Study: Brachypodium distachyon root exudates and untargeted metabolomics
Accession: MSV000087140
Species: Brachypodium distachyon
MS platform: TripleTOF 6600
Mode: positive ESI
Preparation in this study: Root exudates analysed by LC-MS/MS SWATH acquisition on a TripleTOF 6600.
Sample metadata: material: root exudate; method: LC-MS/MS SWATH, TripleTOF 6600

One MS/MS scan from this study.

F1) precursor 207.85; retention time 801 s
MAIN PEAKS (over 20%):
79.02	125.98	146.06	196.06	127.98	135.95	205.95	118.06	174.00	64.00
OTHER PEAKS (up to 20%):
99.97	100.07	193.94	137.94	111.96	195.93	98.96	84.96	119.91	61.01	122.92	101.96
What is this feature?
Reads as inorganic or metal-containing ion. A better scan would help confirm this. (p = 0.78)
